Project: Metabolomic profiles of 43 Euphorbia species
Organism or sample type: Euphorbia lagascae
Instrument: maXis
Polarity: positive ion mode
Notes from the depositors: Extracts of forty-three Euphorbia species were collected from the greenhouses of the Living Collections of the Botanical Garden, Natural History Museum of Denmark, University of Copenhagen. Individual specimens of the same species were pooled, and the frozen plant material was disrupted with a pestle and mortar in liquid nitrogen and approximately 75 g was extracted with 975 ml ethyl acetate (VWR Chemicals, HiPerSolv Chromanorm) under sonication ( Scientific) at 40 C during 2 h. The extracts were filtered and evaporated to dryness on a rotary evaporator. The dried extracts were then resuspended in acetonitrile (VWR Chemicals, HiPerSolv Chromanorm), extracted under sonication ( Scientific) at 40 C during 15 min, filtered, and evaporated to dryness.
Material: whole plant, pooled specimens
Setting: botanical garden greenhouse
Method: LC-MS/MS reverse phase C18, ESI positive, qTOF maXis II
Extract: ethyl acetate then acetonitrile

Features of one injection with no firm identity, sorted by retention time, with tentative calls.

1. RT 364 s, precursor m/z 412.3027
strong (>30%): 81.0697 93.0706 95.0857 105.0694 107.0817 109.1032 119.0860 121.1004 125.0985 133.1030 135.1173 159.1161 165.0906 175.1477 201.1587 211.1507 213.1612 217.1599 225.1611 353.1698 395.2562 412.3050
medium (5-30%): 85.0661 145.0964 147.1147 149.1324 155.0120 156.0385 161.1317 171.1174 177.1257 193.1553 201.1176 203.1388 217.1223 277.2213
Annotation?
Low-mass fragments fit 165.0906 C10H13O2+, 159.1161 C12H15+, 105.0694 C8H9+, 81.0697 C6H9+.

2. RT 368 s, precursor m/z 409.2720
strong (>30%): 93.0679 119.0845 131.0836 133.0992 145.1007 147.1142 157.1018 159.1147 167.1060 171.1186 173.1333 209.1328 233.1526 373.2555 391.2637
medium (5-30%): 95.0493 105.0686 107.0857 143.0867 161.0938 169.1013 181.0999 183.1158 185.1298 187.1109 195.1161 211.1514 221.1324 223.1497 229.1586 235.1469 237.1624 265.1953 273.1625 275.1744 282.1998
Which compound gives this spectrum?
Low-mass fragments fit 167.1060 C10H15O2+, 159.1147 C12H15+, 145.1007 C11H13+, 131.0836 C10H11+, 119.0845 C9H11+, 105.0686 C8H9+, 95.0493 C6H7O+.

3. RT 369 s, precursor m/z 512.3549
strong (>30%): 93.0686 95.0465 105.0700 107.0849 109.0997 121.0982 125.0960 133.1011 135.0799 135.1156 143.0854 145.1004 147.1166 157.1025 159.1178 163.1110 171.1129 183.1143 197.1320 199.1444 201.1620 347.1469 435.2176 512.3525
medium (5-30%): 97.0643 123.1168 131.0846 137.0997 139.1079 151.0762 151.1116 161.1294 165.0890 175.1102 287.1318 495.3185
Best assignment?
Low-mass fragments fit 163.1110 C11H15O+, 145.1004 C11H13+, 135.0799 C9H11O+, 131.0846 C10H11+, 125.0960 C8H13O+, 123.1168 C9H15+, 109.0997 C8H13+, 107.0849 C8H11+, 97.0643 C6H9O+, 93.0686 C7H9+.

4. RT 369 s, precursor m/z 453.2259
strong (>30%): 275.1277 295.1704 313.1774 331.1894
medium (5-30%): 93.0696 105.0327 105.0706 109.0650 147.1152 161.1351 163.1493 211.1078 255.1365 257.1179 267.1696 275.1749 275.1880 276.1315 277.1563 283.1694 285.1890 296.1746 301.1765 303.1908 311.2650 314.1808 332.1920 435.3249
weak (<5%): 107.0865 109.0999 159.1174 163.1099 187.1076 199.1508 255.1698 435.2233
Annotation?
Tentative composition C27H33O6+.
Annotated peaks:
  m/z 93.0696 C7H9+
  m/z 105.0327 C7H5O+
  m/z 109.0999 C8H13+
  m/z 163.1099 C11H15O+
  m/z 255.1365 C17H19O2+
  m/z 277.1563 C20H21O+
  m/z 301.1765 C19H25O3+
  m/z 313.1774 C20H25O3+
  m/z 331.1894 C20H27O4+
Structure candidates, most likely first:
  CC1(O)CC(OC(=O)c2ccccc2)C2(C)C(CCC3OC32C)C1(C)C=CC1=CC(=O)OC1 as [M+H]+: 9%
  Scuterivulactone D, CC1(O)CC(OC(=O)c2ccccc2)C2(C)C(CCC(O)C2(C)O)C1(C)C=CC1=CC(=O)OC1 as [M+H-H2O]+: 5%
  CC1C(=O)CCC2C1(C)C(OC(=O)c1ccccc1)CC(C)(O)C2(C)C=CC1=CC(=O)OC1 as [M+H]+: 4%
  something else: 82%

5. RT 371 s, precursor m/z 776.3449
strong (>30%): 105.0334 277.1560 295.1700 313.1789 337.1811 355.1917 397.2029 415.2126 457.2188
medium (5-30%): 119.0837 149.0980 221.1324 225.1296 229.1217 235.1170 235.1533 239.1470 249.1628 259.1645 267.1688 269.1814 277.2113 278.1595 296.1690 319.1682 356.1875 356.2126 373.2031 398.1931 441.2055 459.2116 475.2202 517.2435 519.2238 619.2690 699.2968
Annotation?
Ion C39H54NO15+, likely [M+NH4]+ of C39H50O15; structure open.
Annotated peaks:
  m/z 105.0334 C7H5O+
  m/z 119.0837 C9H11+
  m/z 229.1217 C15H17O2+
  m/z 235.1170 C10H19O6+
  m/z 235.1533 C11H23O5+
  m/z 239.1470 C10H23O6+
  m/z 249.1628 C19H21+
  m/z 277.1560 C20H21O+
  m/z 296.1690 C12H26NO7+
  m/z 313.1789 C20H25O3+
  m/z 319.1682 C22H23O2+
  m/z 337.1811 C15H29O8+
  m/z 355.1917 C15H31O9+
  m/z 356.1875 C14H30NO9+
  m/z 373.2031 C15H33O10+
  m/z 397.2029 C17H33O10+
  m/z 398.1931 C23H28NO5+
  m/z 415.2126 C17H35O11+
  m/z 457.2188 C26H33O7+
  m/z 459.2116 C29H31O5+
  m/z 517.2435 C21H41O14+
  m/z 519.2238 C20H39O15+
  m/z 619.2690 C32H43O12+
  m/z 699.2968 C37H47O13+

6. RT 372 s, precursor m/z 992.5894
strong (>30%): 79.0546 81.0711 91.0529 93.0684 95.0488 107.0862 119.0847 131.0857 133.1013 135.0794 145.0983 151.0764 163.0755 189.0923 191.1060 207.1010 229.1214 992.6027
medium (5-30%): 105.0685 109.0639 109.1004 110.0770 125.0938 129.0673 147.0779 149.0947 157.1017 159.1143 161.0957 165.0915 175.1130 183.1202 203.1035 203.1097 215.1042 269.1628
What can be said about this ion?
Low-mass fragments fit 119.0847 C9H11+, 109.1004 C8H13+, 105.0685 C8H9+, 95.0488 C6H7O+, 93.0684 C7H9+, 91.0529 C7H7+. Often a marker: 91.0529 (benzyl or tropylium); isomers are possible.

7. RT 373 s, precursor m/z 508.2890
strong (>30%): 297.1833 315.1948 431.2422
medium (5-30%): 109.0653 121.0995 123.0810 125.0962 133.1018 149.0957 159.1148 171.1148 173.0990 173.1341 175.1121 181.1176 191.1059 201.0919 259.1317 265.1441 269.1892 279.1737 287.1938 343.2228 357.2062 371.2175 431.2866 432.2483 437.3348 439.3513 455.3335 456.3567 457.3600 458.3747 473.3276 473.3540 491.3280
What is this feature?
Ion C27H42NO8+, likely [M+NH4]+ of C27H38O8; structure open.

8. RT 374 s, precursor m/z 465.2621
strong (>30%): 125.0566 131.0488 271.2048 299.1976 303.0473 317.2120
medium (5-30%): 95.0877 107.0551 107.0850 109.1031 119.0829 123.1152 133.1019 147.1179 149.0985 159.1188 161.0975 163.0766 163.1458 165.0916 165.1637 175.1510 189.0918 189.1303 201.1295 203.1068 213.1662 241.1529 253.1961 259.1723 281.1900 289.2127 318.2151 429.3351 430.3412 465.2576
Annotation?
Tentative composition C29H37O5+.

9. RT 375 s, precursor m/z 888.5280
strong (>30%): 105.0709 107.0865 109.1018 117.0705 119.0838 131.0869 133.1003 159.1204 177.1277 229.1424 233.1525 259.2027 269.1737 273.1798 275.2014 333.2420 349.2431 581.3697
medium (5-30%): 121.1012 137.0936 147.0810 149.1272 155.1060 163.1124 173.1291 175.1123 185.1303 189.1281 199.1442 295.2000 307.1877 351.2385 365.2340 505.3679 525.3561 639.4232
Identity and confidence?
Tentative composition C45H78NO16+.

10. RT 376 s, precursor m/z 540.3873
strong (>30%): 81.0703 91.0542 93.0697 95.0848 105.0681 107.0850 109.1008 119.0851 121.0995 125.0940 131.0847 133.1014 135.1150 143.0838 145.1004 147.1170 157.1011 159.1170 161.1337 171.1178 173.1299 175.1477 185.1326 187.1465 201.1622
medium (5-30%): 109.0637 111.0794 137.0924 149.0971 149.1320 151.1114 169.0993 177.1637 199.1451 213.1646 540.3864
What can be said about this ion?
Ion C30H54NO7+, likely [M+NH4]+ of C30H50O7; structure open.
Annotated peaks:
  m/z 91.0542 C7H7+
  m/z 93.0697 C7H9+
  m/z 95.0848 C7H11+
  m/z 107.0850 C8H11+
  m/z 109.0637 C7H9O+
  m/z 109.1008 C8H13+
  m/z 111.0794 C7H11O+
  m/z 119.0851 C9H11+
  m/z 131.0847 C10H11+
  m/z 143.0838 C11H11+
  m/z 145.1004 C11H13+
  m/z 151.1114 C10H15O+
  m/z 169.0993 C13H13+
  m/z 175.1477 C13H19+
  m/z 187.1465 C14H19+
  m/z 201.1622 C15H21+
  m/z 540.3864 C30H54NO7+ precursor

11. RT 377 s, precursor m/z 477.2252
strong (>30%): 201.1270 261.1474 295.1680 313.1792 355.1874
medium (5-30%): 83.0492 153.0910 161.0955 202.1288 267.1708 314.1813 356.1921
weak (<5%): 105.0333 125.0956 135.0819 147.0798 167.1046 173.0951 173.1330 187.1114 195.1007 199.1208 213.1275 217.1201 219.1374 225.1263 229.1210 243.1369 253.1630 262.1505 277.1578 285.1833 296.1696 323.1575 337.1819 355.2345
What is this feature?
Tentative composition C29H33O6+.
Annotated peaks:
  m/z 83.0492 C5H7O+
  m/z 161.0955 C11H13O+
  m/z 201.1270 C14H17O+
  m/z 219.1374 C14H19O2+
  m/z 261.1474 C16H21O3+
  m/z 267.1708 C19H23O+
  m/z 285.1833 C19H25O2+
  m/z 295.1680 C20H23O2+
  m/z 355.1874 C22H27O4+

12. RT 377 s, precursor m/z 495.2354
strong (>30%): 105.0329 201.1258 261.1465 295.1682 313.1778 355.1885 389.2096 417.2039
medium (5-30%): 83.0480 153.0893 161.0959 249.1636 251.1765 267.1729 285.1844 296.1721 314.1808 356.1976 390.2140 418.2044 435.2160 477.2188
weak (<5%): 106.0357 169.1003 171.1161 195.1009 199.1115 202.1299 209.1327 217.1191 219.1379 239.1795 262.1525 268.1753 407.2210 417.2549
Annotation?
Tentative composition C29H35O7+.
Annotated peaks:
  m/z 83.0480 C5H7O+
  m/z 105.0329 C7H5O+
  m/z 153.0893 C9H13O2+
  m/z 195.1009 C11H15O3+
  m/z 201.1258 C14H17O+
  m/z 251.1765 C19H23+
  m/z 261.1465 C16H21O3+
  m/z 267.1729 C19H23O+
  m/z 295.1682 C20H23O2+
  m/z 313.1778 C20H25O3+
  m/z 355.1885 C22H27O4+
  m/z 389.2096 C26H29O3+
  m/z 417.2039 C27H29O4+

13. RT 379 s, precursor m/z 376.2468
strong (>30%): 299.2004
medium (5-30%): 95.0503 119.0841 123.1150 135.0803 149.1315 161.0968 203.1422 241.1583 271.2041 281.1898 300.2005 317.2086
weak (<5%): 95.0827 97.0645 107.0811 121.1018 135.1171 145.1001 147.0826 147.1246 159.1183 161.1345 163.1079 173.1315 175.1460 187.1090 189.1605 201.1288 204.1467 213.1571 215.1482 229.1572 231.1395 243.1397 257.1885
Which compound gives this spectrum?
Ion C22H34NO4+, likely [M+NH4]+ of C22H30O4; structure open.

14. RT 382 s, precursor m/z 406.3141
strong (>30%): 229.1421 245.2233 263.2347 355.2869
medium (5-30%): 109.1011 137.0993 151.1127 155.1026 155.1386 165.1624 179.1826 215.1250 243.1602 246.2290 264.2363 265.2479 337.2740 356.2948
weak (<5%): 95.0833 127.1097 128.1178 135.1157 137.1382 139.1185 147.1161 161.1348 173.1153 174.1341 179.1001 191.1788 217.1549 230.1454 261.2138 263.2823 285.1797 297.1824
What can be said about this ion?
Formula candidates: C21H44NO6+ (score 0.19, explains 34%). Low-mass fragments fit 165.1624 C12H21+, 109.1011 C8H13+.

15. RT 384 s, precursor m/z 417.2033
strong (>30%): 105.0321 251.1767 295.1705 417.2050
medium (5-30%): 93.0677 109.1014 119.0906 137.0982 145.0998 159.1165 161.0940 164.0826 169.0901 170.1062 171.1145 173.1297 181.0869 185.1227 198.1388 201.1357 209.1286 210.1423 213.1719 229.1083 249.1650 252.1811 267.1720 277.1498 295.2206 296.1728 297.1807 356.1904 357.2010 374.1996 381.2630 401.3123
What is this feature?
Tentative composition C27H29O4+. Another ion of the same compound would help confirm this.

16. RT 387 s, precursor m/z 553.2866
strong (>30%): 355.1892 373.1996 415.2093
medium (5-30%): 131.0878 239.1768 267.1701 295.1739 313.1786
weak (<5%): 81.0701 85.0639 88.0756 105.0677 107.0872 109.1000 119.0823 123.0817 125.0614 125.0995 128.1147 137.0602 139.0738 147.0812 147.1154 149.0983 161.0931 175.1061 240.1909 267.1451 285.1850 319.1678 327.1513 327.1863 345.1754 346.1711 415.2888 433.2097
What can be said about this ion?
Formula candidates: C29H42N2NaO7+ (score 0.08, explains 84%).
